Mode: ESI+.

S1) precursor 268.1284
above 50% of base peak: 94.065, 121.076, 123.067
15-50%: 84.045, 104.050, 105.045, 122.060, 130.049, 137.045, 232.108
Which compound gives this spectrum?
[M+H]+ of C12H17N3O4; best candidate, uncertain: Agaritine, NC(CCC(=O)NNc1ccc(CO)cc1)C(=O)O. Retention time: 0.3 min.
Peak formulas, by exact mass: 84.045 C4H6NO+ | 94.065 C6H8N+ | 104.050 C7H6N+ | 105.045 C6H5N2+ | 121.076 C7H9N2+ | 122.060 C7H8NO+ | 130.049 C5H8NO3+ | 232.108 C12H14N3O2+ loss of 2 H2O
Structure candidates for C12H17N3O4 [M+H]+, most likely first: Agaritine, NC(CCC(=O)NNc1ccc(CO)cc1)C(=O)O 51% | not listed 49%

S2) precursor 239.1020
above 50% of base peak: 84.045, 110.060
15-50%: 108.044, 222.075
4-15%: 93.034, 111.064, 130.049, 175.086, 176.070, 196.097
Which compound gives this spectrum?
[M+H]+ of C11H14N2O4; a weak lead is gamma-Glutaminyl-4-hydroxybenzene, NC(CCC(=O)Nc1ccc(O)cc1)C(=O)O or something close to it. Retention time: 0.4 min.
Peak formulas, by exact mass: 84.045 C4H6NO+ | 93.034 C6H5O+ | 108.044 C6H6NO+ | 110.060 C6H8NO+ | 130.049 C5H8NO3+ | 175.086 C10H11N2O+ loss of CH2O2 + H2O | 176.070 C10H10NO2+ loss of CH5NO2 | 196.097 C10H14NO3+ loss of HNCO | 222.075 C11H12NO4+ loss of NH3
Structure candidates for C11H14N2O4 [M+H]+, most likely first: gamma-Glutaminyl-4-hydroxybenzene, NC(CCC(=O)Nc1ccc(O)cc1)C(=O)O 42% | 2-amino-5-(2-hydroxyanilino)-5-oxopentanoic acid, NC(CCC(=O)Nc1ccccc1O)C(=O)O 7% | not listed 51%

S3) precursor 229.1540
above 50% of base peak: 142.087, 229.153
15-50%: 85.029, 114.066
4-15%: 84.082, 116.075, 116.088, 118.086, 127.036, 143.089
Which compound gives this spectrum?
[M]+ of C11H21N2O3; best candidate, uncertain: Tmap, CC(C(=O)N1CCCC1C(=O)[O-])[N+](C)(C)C. This scan alone may not settle the call. Retention time: 0.4 min.
Peak formulas, by exact mass: 85.029 C4H5O2+ | 118.086 C5H12NO2+ | 142.087 C7H12NO2+ loss of C4H9NO | 229.153 precursor
Structure candidates for C11H20N2O3 [M]+, most likely first: Tmap, CC(C(=O)N1CCCC1C(=O)[O-])[N+](C)(C)C 63% | not listed 37%

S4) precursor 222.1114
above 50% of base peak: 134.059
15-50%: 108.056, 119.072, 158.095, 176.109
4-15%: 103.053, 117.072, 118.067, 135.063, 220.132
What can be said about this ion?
[M+H]+ of C12H15NO3; best candidate, uncertain: 2-(2-oxopropylamino)-3-phenylpropanoic acid, CC(=O)CNC(Cc1ccccc1)C(=O)O. Retention time: 0.8 min.
Peak formulas, by exact mass: 103.053 C8H7+ | 134.059 C8H8NO+ loss of C4H8O2
Structure candidates for C12H15NO3 [M+H]+, most likely first: 2-(2-oxopropylamino)-3-phenylpropanoic acid, CC(=O)CNC(Cc1ccccc1)C(=O)O 69% | not listed 31%

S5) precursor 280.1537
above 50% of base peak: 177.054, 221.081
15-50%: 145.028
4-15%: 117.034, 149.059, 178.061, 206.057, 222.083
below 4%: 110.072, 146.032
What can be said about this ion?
[M]+ of C15H22NO4, probably Feruloylcholine, COc1cc(C=CC(=O)OCC[N+](C)(C)C)ccc1O. Class: Cinnamic acids and derivatives. Retention time: 2.9 min.
Peak formulas, by exact mass: 117.034 C8H5O+ | 145.028 C9H5O2+ | 149.059 C9H9O2+ | 177.054 C10H9O3+ feruloyl acylium | 221.081 C12H13O4+ loss of C3H9N
Structure candidates for C15H22NO4 [M]+, most likely first: Feruloylcholine, COc1cc(C=CC(=O)OCC[N+](C)(C)C)ccc1O 77% | COc1ccc(C=CC(=O)OCC[N+](C)(C)C)cc1O 5% | not listed 18%

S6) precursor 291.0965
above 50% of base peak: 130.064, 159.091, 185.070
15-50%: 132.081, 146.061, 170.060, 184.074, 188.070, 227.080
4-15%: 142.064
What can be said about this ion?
[M+H]+ of C14H14N2O5; best candidate, uncertain: Malonyltryptophan, O=C(O)CC(=O)NC(Cc1c[nH]c2ccccc12)C(=O)O. Retention time: 3.6 min.
Peak formulas, by exact mass: 130.064 C9H8N+ | 132.081 C9H10N+ | 142.064 C10H8N+ | 159.091 C10H11N2+ | 170.060 C11H8NO+ | 184.074 C12H10NO+ | 185.070 C11H9N2O+ | 188.070 C11H10NO2+ | 227.080 C13H11N2O2+ loss of CH2O2 + H2O
Structure candidates for C14H14N2O5 [M+H]+, most likely first: Malonyltryptophan, O=C(O)CC(=O)NC(Cc1c[nH]c2ccccc12)C(=O)O 67% | not listed 33%

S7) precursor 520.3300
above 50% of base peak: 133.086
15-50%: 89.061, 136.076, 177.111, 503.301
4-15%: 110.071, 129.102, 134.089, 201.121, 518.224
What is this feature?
[M+NH4]+ of C22H46O12, probably undecaethylene glycol, OCCOCCOCCOCCOCCOCCOCCOCCOCCOCCOCCO. This scan alone may not settle the call. Retention time: 3.7 min.
Peak formulas, by exact mass: 133.086 C6H13O3+ | 177.111 C8H17O4+
Structure candidates for C22H46O12 [M+NH4]+, most likely first: undecaethylene glycol, OCCOCCOCCOCCOCCOCCOCCOCCOCCOCCOCCO 76% | not listed 24%

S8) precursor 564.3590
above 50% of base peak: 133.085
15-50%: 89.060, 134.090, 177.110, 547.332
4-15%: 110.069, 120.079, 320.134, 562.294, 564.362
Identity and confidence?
[M+NH4]+ of C24H50O13, probably dodecaethylene glycol, OCCOCCOCCOCCOCCOCCOCCOCCOCCOCCOCCOCCO. Class: Organooxygen compounds. Retention time: 3.8 min.
Peak formulas, by exact mass: 89.060 C4H9O2+ | 133.085 C6H13O3+ | 547.332 C24H51O13+ loss of NH3 | 564.362 precursor
Structure candidates for C24H50O13 [M+NH4]+, most likely first: dodecaethylene glycol, OCCOCCOCCOCCOCCOCCOCCOCCOCCOCCOCCOCCO 81% | COC(COCCOCCOCCOCCOCCOCCOCCOCCOCCOCCO)OC 3% | not listed 16%

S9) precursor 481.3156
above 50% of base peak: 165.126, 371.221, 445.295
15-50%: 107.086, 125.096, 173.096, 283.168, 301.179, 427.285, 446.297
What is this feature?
[M+H]+ of C27H44O7; probably Ecdysterone, CC(C)(O)CCC(O)C(C)(O)C1CCC2(O)C3=CC(=O)C4CC(O)C(O)CC4(C)C3CCC12C or a near isomer. Retention time: 3.9 min.
Peak formulas, by exact mass: 107.086 C8H11+ | 125.096 C8H13O+ | 165.126 C11H17O+ | 173.096 C12H13O+ | 427.285 C27H39O4+ loss of 3 H2O | 445.295 C27H41O5+ loss of 2 H2O
Structure candidates for C27H44O7 [M+H]+, most likely first: CC(C(O)C(O)CC(C)(C)O)C1CCC2(O)C3=CC(=O)C4CC(O)C(O)CC4(C)C3CCC12C 30% | Ecdysterone, CC(C)(O)CCC(O)C(C)(O)C1CCC2(O)C3=CC(=O)C4CC(O)C(O)CC4(C)C3CCC12C 30% | CC(C1CCC2(O)C3=CC(=O)C4CC(O)C(O)CC4(C)C3CCC12C)C(O)(O)CCC(C)(C)O 4% | 25S-Inokosterone, CC(CO)CCC(O)C(C)(O)C1CCC2(O)C3=CC(=O)C4CC(O)C(O)CC4(C)C3CCC12C 4% | not listed 32%

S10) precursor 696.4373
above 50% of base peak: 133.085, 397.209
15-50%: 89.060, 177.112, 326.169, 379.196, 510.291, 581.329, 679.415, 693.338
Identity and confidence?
The ion is C30H66NO16+. This scan alone may not settle the call. Retention time: 4.0 min.

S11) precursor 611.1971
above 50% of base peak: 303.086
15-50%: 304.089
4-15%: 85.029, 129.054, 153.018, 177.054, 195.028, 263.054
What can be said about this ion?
[M+H]+ of C28H34O15; a weak lead is Hesperidin, COc1ccc(C2CC(=O)c3c(O)cc(OC4OC(COC5OC(C)C(O)C(O)C5O)C(O)C(O)C4O)cc3O2)cc1O or something close to it. Class: Flavonoids. Retention time: 4.1 min.
Peak formulas, by exact mass: 85.029 C4H5O2+ | 129.054 C6H9O3+ | 153.018 C7H5O4+ | 177.054 C10H9O3+ | 195.028 C9H7O5+ | 263.054 C13H11O6+ | 303.086 C16H15O6+
Structure candidates for C28H34O15 [M+H]+, most likely first: Hesperidin, COc1ccc(C2CC(=O)c3c(O)cc(OC4OC(COC5OC(C)C(O)C(O)C5O)C(O)C(O)C4O)cc3O2)cc1O 52% | Neohesperidin, COc1ccc(C2CC(=O)c3c(O)cc(OC4OC(CO)C(O)C(O)C4OC4OC(C)C(O)C(O)C4O)cc3O2)cc1O 15% | not listed 33%

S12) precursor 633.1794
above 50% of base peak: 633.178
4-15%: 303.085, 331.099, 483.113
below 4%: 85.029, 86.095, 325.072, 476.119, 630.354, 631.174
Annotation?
Fragments with one fitting formula: 86.095 C5H12N+, 85.029 C4H5O2+. Commonly read as 86.095 (leucine or isoleucine immonium), though other structures fit. Formula: undetermined. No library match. Retention time: 4.1 min.

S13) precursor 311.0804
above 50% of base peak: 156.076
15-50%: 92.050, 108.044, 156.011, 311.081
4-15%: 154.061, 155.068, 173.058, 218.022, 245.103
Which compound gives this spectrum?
[M+H]+ of C12H14N4O4S, probably Sulfadimethoxine, COc1cc(NS(=O)(=O)c2ccc(N)cc2)nc(OC)n1. Class: Benzene and substituted derivatives. Retention time: 4.4 min.
Peak formulas, by exact mass: 92.050 C6H6N+ | 108.044 C6H6NO+ | 154.061 C6H8N3O2+ | 156.011 C6H6NO2S+ | 156.076 C6H10N3O2+ | 218.022 C6H8N3O4S+ loss of C6H7N | 245.103 C12H13N4O2+ loss of H2O2S | 311.081 precursor
Structure candidates for C12H14N4O4S [M+H]+, most likely first: Sulfadimethoxine, COc1cc(NS(=O)(=O)c2ccc(N)cc2)nc(OC)n1 79% | sulphamoprine, COc1cc(OC)nc(NS(=O)(=O)c2ccc(N)cc2)n1 9% | Sulfadoxine, COc1ncnc(NS(=O)(=O)c2ccc(N)cc2)c1OC 5% | not listed 7%

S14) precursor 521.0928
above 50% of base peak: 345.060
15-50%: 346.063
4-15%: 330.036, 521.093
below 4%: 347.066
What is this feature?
[M+H]+ of C23H20O14; a weak lead is COc1c(-c2ccc(OC3OC(C(=O)O)C(O)C(O)C3O)c(O)c2)oc2cc3c(c(O)c2c1=O)OCO3 or something close to it. Retention time: 4.6 min.
Peak formulas, by exact mass: 345.060 C17H13O8+ | 521.093 precursor
Structure candidates for C23H20O14 [M+H]+, most likely first: COc1c(-c2ccc(OC3OC(C(=O)O)C(O)C(O)C3O)c(O)c2)oc2cc3c(c(O)c2c1=O)OCO3 24% | not listed 76%

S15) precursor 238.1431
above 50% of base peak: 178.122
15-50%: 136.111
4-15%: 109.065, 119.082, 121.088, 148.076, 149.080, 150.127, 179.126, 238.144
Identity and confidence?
Ion C13H20NO3+, likely [M+H]+ of C13H19NO3; structure open. Retention time: 5.4 min.
Peak formulas, by exact mass: 109.065 C7H9O+ | 136.111 C9H14N+ | 148.076 C9H10NO+ loss of C4H10O2 | 150.127 C10H16N+ loss of C3H4O3 | 178.122 C11H16NO+ loss of C2H4O2 | 238.144 precursor

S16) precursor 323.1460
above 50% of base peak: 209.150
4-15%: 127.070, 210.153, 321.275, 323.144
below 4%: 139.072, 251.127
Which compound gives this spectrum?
Ion C15H24NaO6+, likely [M+Na]+ of C15H24O6; structure open. This scan alone may not settle the call. Retention time: 6.0 min.
Peak formulas, by exact mass: 209.150 C11H22NaO2+ | 323.144 precursor
Structure candidates for C15H24O6 [M+Na]+, most likely first: 2-[2-(2-prop-2-enoyloxypropoxy)propoxy]propyl prop-2-enoate, C=CC(=O)OCC(C)OCC(C)OCC(C)OC(=O)C=C 10% | C=CC(=O)OC(C)COCC(C)OCC(C)OC(=O)C=C 3% | not listed 87%

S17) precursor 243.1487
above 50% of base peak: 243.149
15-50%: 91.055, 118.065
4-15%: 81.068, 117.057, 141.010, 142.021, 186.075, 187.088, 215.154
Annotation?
Ion formula probably C15H19N2O+. The call may need more than this one scan. Retention time: 6.3 min.
Peak formulas, by exact mass: 91.055 C7H7+ | 118.065 C8H8N+ | 187.088 C11H11N2O+ loss of C4H8 | 215.154 C14H19N2+ loss of CO | 243.149 precursor

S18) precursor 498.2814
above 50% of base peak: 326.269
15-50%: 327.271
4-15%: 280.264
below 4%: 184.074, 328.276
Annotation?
[M+H]+ of C22H44NO9P; a weak lead is CCCCCCCCCCCCCCCC(=O)NC(COP(=O)(O)OCC(O)CO)C(=O)O or something close to it. Retention time: 6.6 min.
Peak formulas, by exact mass: 280.264 C18H34NO+ | 326.269 C19H36NO3+
Structure candidates for C22H44NO9P [M+H]+, most likely first: CCCCCCCCCCCCCCCC(=O)NC(COP(=O)(O)OCC(O)CO)C(=O)O 66% | not listed 34%

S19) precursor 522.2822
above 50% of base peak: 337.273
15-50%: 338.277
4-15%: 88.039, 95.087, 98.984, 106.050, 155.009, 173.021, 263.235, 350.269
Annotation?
Likely the lipid LPS 18:2 (C24H44NO9P, [M+H]+). Retention time: 6.7 min.
Peak formulas, by exact mass: 88.039 C3H6NO2+ | 98.984 H4O4P+ | 106.050 C3H8NO3+ | 155.009 C3H8O5P+ | 173.021 C3H10O6P+ | 263.235 C18H31O+ | 337.273 C21H37O3+ | 350.269 C21H36NO3+

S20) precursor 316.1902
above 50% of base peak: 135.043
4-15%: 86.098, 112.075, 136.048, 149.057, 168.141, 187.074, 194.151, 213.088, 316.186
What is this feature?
Ion formula probably C19H26NO3+. The call may need more than this one scan. Retention time: 6.7 min.
Peak formulas, by exact mass: 112.075 C6H10NO+ | 135.043 C8H7O2+ | 187.074 C12H11O2+
Structure candidates for C19H25NO3 [M+H]+, most likely first: piperettine, O=C(CCCCC=Cc1ccc2c(c1)OCO2)N1CCCCC1 34% | not listed 66%

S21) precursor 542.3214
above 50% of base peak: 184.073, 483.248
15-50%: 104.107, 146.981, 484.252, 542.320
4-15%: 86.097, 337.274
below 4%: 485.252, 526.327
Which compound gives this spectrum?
Likely the lipid LPC 18:2 (C26H50NO7P, [M+Na]+). Retention time: 6.8 min.
Peak formulas, by exact mass: 86.097 C5H12N+ | 104.107 C5H14NO+ | 146.981 C2H5NaO4P+ | 337.274 C21H37O3+ | 483.248 C23H41NaO7P+ loss of C3H9N | 542.320 precursor

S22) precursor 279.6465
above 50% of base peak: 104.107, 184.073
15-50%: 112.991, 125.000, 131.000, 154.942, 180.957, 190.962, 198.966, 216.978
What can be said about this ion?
Formula: undetermined. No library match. Retention time: 6.8 min.

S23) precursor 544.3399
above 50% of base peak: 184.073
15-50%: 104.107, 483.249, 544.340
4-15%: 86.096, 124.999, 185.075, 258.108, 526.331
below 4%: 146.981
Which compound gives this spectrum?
Likely the lipid LPC 20:4 (C28H50NO7P, [M+H]+). Retention time: 6.8 min.
Peak formulas, by exact mass: 86.096 C5H12N+ | 104.107 C5H14NO+ | 124.999 C2H6O4P+ | 184.073 C5H15NO4P+ | 258.108 C8H21NO6P+ | 526.331 C28H49NO6P+ loss of H2O | 544.340 precursor

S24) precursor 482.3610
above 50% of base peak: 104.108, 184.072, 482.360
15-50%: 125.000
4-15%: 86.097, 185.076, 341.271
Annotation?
Likely the lipid LPC O-16:0 (C24H52NO6P, [M+H]+). Retention time: 7.2 min.
Peak formulas, by exact mass: 86.097 C5H12N+ | 104.108 C5H14NO+ | 125.000 C2H6O4P+ | 184.072 C5H15NO4P+ | 482.360 precursor

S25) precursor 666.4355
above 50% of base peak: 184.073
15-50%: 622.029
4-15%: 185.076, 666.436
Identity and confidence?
Tentatively the lipid PC 25:1;O2 (C33H64NO10P, [M+H]+). Retention time: 7.6 min.
Peak formulas, by exact mass: 184.073 C5H15NO4P+ | 666.436 precursor

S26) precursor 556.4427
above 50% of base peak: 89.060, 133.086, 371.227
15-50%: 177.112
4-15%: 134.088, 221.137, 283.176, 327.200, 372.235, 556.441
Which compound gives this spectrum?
[M+NH4]+ of C28H58O9; probably Octaethylene glycol monododecyl ether, CCCCCCCCCCCCOCCOCCOCCOCCOCCOCCOCCOCCO or a near isomer. Retention time: 7.7 min.
Peak formulas, by exact mass: 89.060 C4H9O2+ | 133.086 C6H13O3+ | 177.112 C8H17O4+ | 221.137 C10H21O5+ | 283.176 C12H27O7+ | 327.200 C14H31O8+ | 371.227 C16H35O9+ | 556.441 precursor
Structure candidates for C28H58O9 [M+NH4]+, most likely first: Octaethylene glycol monododecyl ether, CCCCCCCCCCCCOCCOCCOCCOCCOCCOCCOCCOCCO 74% | not listed 26%

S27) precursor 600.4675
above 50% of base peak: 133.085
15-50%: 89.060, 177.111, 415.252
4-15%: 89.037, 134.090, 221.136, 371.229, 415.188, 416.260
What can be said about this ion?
[M+NH4]+ of C30H62O10; probably Polidocanol, CCCCCCCCCCCCOCCOCCOCCOCCOCCOCCOCCOCCOCCO or a near isomer. Retention time: 7.7 min.
Peak formulas, by exact mass: 89.037 C7H5+ | 89.060 C4H9O2+ | 133.085 C6H13O3+ | 177.111 C8H17O4+ | 371.229 C16H35O9+ | 415.252 C18H39O10+
Structure candidates for C30H62O10 [M+NH4]+, most likely first: Polidocanol, CCCCCCCCCCCCOCCOCCOCCOCCOCCOCCOCCOCCOCCO 73% | not listed 27%

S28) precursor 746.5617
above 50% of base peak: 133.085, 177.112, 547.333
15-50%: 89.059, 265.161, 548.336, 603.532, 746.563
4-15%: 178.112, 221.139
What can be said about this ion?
Ion C37H80NO13+, likely [M+NH4]+ of C37H76O13; structure open. Retention time: 8.0 min.
Peak formulas, by exact mass: 89.059 C4H9O2+ | 133.085 C6H13O3+ | 177.112 C8H17O4+ | 221.139 C10H21O5+ | 547.333 C24H51O13+ | 746.563 precursor
Structure candidates for C37H76O13 [M+NH4]+, most likely first: CCCCCCCCCCCCCOCCOCCOCCOCCOCCOCCOCCOCCOCCOCCOCCOCCO 9% | CCCCCCCCCCCC(C)OCCOCCOCCOCCOCCOCCOCCOCCOCCOCCOCCOCCO (in silico) 6% | not listed 85%

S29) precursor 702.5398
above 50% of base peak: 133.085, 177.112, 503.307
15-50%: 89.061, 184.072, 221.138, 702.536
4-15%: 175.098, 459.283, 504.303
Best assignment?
Fragments with one fitting formula: 89.061 C4H9O2+. Commonly read as 89.061 (polyethylene glycol unit), though other structures fit. Formula: undetermined. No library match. Retention time: 8.0 min.

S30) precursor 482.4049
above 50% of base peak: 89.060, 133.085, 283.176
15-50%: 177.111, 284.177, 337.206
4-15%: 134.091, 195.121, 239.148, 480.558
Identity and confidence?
Ion C25H56NO7+, likely [M+NH4]+ of C25H52O7; structure open. Retention time: 8.2 min.
Peak formulas, by exact mass: 195.121 C8H19O5+ | 239.148 C10H23O6+ | 283.176 C12H27O7+
Structure candidates for C25H52O7 [M+NH4]+, most likely first: CCCCCCCCCCCCCOCCOCCOCCOCCOCCOCCO 24% | CCCCCCCCCCCC(C)OCCOCCOCCOCCOCCOCCO (in silico) 8% | not listed 68%

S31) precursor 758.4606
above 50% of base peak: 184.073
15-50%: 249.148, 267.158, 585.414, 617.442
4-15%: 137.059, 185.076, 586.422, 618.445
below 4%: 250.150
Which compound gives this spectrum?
Ion formula probably C39H69NO11P+. This scan alone may not settle the call. Retention time: 8.2 min.
Peak formulas, by exact mass: 137.059 C8H9O2+ | 184.073 C5H15NO4P+ | 249.148 C15H21O3+ | 267.158 C15H23O4+ | 586.422 C32H61NO6P+ | 617.442 C37H61O7+

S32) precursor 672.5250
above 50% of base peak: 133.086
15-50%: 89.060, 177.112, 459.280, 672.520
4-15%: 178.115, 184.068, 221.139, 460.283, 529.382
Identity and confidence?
Ion C34H74NO11+, likely [M+NH4]+ of C34H70O11; structure open. This scan alone may not settle the call. Retention time: 8.4 min.
Peak formulas, by exact mass: 89.060 C4H9O2+ | 133.086 C6H13O3+ | 177.112 C8H17O4+ | 221.139 C10H21O5+ | 459.280 C20H43O11+ | 672.520 precursor
Structure candidates for C34H70O11 [M+NH4]+, most likely first: CCCCCCCCCCCCCCOCCOCCOCCOCCOCCOCCOCCOCCOCCOCCO 25% | CCCCCCCCCCCCC(C)OCCOCCOCCOCCOCCOCCOCCOCCOCCOCCO (in silico) 5% | not listed 70%

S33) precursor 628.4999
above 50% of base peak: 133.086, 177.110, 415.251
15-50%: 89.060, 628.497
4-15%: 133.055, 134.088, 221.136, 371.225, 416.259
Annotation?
Ion C32H70NO10+, likely [M+NH4]+ of C32H66O10; structure open. Retention time: 8.5 min.
Peak formulas, by exact mass: 89.060 C4H9O2+ | 133.086 C6H13O3+ | 177.110 C8H17O4+ | 371.225 C16H35O9+ | 415.251 C18H39O10+ | 628.497 precursor
Structure candidates for C32H66O10 [M+NH4]+, most likely first: CCCCCCCCCCCCCCOCCOCCOCCOCCOCCOCCOCCOCCOCCO 29% | CCCCCCCCCCCCC(C)OCCOCCOCCOCCOCCOCCOCCOCCOCCO (in silico) 4% | not listed 67%

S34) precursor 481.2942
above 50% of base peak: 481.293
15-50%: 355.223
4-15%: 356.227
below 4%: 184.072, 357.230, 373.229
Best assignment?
Ion C28H42NaO5+, likely [M+Na]+ of C28H42O5; structure open. Retention time: 8.5 min.
Peak formulas, by exact mass: 355.223 C21H32NaO3+ | 481.293 precursor
Structure candidates for C28H42O5 [M+Na]+, most likely first: Chaxine B, CC(C)C(C)C=CC(C)C1CCC2C(=CC(=O)OC3(C)CCC(O)CC3=O)C(=O)CCC21C 30% | CC(C)C(C)C=CC(C)C1CCC2C(=CC(=O)OC3CCC(C)(O)C(=O)C3)C(=O)CCC21C 3% | not listed 67%

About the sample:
Source given for the study: food metagenome
Acquired on: maXis
Preparation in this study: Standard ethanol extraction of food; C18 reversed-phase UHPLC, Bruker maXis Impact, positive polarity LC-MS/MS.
Material: Vegetable_curry
Method: C18 RP-UHPLC, maXis Impact, positive LC-MS/MS
Extract: ethanol
Study: GFOP - Food - Plate13 complex
